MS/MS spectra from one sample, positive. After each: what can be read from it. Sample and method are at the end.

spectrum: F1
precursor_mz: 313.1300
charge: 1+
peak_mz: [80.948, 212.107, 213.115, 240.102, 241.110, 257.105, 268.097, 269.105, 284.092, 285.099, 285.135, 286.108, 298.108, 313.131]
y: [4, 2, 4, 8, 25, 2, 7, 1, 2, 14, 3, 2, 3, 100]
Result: Mass differences fit CO to 285.135, C2H4 to 285.099. Tentative formulas, best first: C16H17N4O3+ (score 0.09, explains 79%). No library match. RT 7.8 min.

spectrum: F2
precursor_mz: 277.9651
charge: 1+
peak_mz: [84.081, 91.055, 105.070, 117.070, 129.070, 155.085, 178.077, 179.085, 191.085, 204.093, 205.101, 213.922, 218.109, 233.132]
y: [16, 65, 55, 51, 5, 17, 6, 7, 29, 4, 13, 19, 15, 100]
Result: No confident formula. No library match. RT 6.5 min.

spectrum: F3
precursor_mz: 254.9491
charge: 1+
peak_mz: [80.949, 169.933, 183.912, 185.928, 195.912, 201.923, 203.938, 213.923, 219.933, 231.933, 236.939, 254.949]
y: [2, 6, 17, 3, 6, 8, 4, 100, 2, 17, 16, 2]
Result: Reads as inorganic or metal-containing ion. Estimated probability 0.80. RT 3.1 min.

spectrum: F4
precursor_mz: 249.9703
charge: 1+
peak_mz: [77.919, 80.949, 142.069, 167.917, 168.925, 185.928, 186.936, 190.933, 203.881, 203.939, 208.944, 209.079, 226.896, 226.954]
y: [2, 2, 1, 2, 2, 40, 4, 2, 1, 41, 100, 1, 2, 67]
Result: Reads as inorganic or metal-containing ion. Estimated probability 0.80. RT 5.3 min.

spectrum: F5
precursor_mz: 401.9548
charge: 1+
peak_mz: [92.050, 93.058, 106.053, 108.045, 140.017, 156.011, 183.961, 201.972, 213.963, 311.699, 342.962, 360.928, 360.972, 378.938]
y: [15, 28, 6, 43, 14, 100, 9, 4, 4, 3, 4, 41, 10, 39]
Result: No confident formula. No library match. RT 5.1 min.

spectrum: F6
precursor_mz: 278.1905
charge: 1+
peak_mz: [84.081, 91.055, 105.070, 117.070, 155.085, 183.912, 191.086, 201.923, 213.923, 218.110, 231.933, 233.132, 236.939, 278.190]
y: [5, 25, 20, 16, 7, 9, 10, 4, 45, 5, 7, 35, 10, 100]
label: ["C5H10N+ (C15H14 lost)", "C7H7+ (C13H17N lost)", "C8H9+ (C12H15N lost)", "C9H9+ (C11H15N lost)", "C12H11+ (C8H13N lost)", null, "C15H11+ (C5H13N lost)", null, null, "C17H14+•", null, "C18H17+ (C2H7N lost)", null, "C20H24N+ (precursor)"]
Result: Composition C20H24N+; not identified further. Likely class: Dibenzocycloheptenes. Estimated probability 1.00. RT 10.2 min.

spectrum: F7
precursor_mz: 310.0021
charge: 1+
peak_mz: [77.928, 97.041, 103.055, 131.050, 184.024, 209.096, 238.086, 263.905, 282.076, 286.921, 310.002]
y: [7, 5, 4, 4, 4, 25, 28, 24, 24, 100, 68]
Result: Composition C10H10ClN3NaO3S+; not identified further. This ion alone may not settle the call. Some main peaks are unassigned, so the spectrum may be mixed. RT 5.5 min.

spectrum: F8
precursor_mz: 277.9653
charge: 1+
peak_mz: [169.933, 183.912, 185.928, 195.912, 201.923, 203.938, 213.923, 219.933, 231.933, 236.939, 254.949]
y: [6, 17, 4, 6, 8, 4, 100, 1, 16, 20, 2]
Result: Reads as inorganic or metal-containing ion. Estimated probability 0.80. RT 12.0 min.

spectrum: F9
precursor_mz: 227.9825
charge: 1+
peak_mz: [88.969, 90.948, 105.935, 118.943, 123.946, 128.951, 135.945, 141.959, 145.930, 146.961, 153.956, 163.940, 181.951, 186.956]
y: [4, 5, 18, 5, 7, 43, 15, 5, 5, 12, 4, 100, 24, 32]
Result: Reads as inorganic or metal-containing ion. Estimated probability 0.80. RT 5.3 min.

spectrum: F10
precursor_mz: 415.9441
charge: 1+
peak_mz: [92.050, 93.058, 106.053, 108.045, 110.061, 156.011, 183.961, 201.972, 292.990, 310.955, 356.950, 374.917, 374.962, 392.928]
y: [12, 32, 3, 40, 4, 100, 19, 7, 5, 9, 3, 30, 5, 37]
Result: No confident formula. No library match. RT 5.5 min.

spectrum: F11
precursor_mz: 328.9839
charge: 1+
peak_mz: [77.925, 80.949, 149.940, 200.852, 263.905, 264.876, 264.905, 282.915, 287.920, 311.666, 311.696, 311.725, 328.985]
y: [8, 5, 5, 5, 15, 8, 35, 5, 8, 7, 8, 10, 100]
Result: Reads as inorganic or metal-containing ion. Estimated probability 0.65. RT 5.5 min.

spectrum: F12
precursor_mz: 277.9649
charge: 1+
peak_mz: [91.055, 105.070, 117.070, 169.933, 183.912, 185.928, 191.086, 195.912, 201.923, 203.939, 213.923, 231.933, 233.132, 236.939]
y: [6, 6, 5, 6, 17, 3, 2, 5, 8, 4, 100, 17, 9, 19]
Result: Reads as inorganic or metal-containing ion. Estimated probability 0.80. RT 4.8 min.

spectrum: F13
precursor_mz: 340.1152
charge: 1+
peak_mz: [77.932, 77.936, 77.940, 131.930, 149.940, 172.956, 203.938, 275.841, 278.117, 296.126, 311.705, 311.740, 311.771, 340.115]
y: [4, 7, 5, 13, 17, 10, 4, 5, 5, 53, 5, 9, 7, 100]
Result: Tentative composition C17H19NNaO5+. This ion alone may not settle the call. RT 6.9 min.

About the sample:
Instrument: Q Exactive
Run type: pooled QC
Title: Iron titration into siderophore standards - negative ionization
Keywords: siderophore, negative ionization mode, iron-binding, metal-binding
